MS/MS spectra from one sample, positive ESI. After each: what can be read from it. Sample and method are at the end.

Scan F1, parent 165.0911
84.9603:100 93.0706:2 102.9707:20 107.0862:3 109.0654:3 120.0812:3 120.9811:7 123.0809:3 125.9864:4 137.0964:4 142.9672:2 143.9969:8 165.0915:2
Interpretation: Ion formula C10H13O2+; adduct and structure open. A better scan would help confirm this. Some main peaks are unassigned, so the spectrum may be mixed. RT 1.7 min.

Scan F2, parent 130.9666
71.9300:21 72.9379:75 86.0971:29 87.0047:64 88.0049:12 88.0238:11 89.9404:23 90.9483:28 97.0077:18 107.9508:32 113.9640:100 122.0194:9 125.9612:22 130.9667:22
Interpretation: Reads as iron adduct ion (FeC2H5NO2+). RT 1.6 min.

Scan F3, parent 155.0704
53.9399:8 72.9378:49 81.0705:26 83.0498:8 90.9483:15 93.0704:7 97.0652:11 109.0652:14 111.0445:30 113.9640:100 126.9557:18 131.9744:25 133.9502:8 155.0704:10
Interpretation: Ion formula C8H11O3+; adduct and structure open. Some main peaks are unassigned, so the spectrum may be mixed. RT 1.5 min.

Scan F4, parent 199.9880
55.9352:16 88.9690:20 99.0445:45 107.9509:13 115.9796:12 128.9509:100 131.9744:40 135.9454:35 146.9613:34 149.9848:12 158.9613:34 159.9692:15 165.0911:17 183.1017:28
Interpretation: Reads as iron adduct ion (FeC5H8N2O3+). RT 1.7 min.

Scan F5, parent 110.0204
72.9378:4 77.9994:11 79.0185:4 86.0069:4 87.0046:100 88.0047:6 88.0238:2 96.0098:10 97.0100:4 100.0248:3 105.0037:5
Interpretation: Reads as magnesium adduct ion (MgC2H4N3O+). A better scan would help confirm this. RT 1.5 min.

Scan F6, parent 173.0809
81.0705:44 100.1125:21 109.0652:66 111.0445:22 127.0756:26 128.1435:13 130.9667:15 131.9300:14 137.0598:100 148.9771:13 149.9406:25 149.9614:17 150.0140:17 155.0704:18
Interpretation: Ion C8H13O4+, likely [M+H]+ of C8H12O4; structure open. RT 1.4 min.
Assigned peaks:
81.0705: C6H9+ (loss of C2H4O4)
109.0652: C7H9O+ (loss of CH2O2 + H2O)
111.0445: C6H7O2+ (loss of C2H6O2)
127.0756: C7H11O2+ (loss of CH2O2)
137.0598: C8H9O2+ (loss of 2 H2O)
155.0704: C8H11O3+ (loss of H2O)

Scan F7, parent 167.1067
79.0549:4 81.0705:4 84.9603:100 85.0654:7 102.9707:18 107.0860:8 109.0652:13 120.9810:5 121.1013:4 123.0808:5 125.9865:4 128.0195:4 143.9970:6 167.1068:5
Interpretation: Ion C10H15O2+, likely [M+H]+ of C10H14O2; structure open. Some main peaks are unassigned, so the spectrum may be mixed. RT 1.5 min.

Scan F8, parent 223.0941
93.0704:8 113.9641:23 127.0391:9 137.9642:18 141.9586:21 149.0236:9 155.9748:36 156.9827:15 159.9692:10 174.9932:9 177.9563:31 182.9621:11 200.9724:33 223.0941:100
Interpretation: Ion formula C10H16NaO4+; adduct and structure open. Another ion of the same compound would help confirm this. Some main peaks are unassigned, so the spectrum may be mixed. RT 1.8 min.

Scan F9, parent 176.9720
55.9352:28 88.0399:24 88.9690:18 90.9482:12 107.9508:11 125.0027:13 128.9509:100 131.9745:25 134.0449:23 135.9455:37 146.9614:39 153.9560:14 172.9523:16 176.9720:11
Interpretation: Likely inorganic or metal-containing ion. RT 1.6 min.

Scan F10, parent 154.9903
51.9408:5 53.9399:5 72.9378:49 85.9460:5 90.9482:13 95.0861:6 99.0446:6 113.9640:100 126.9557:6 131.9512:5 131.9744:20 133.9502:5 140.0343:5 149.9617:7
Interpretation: Likely inorganic or metal-containing ion. RT 1.8 min.

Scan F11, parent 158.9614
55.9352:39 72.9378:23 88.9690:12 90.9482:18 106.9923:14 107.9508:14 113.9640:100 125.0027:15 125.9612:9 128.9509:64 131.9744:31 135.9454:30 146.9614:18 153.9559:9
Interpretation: Likely inorganic or metal-containing ion. RT 1.8 min.

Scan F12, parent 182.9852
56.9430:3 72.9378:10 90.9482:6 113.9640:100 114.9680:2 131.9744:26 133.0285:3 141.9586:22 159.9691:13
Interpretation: Likely inorganic or metal-containing ion. RT 1.6 min.

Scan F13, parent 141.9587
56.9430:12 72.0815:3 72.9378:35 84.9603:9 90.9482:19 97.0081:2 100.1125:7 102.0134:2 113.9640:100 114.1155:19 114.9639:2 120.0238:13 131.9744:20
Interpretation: Likely inorganic or metal-containing ion. RT 1.5 min.

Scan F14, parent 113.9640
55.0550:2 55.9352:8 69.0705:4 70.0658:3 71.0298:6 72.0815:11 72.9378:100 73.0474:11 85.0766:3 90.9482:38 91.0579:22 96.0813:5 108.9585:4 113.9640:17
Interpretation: Reads as iron adduct ion (FeC2H4NO+). RT 1.5 min.

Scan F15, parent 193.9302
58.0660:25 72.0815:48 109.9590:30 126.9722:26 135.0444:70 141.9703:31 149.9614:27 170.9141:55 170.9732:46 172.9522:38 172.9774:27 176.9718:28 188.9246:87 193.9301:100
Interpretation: Likely inorganic or metal-containing ion. RT 1.5 min.

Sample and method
Organism or sample type: Homo sapiens
MS platform: Q Exactive
Study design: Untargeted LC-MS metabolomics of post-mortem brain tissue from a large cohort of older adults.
Run details: material: brain tissue
Dataset: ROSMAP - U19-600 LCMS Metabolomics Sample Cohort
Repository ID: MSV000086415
